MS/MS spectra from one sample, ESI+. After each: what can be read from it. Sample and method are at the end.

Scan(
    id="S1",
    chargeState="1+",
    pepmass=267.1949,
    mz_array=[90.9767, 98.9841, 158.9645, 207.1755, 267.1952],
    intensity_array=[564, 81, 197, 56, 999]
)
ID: Ion formula probably C16H27O3+. This ion alone may not settle the call. Retention 6.8 min.

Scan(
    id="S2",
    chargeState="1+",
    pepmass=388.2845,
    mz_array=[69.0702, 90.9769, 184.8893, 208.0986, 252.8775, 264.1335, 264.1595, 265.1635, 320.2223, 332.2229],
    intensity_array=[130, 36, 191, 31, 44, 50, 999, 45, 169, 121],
    assignment=["C5H9+", "", "", "", "", "", "C15H22NO3+", "", "C19H30NO3+", "C20H30NO3+"]
)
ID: Ion C24H38NO3+, likely [M+H]+ of C24H37NO3; structure open. (p = 0.90). Retention 7.2 min.

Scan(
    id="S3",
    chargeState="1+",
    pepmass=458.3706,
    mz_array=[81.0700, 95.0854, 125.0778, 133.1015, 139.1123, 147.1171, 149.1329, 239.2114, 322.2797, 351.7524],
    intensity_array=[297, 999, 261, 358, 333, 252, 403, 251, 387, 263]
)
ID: Ion C30H49O3+, likely [M+H]+ of C30H48O3; structure open. What was isolated is the M+1 isotope of that ion. (p = 0.72). Retention 7.2 min.
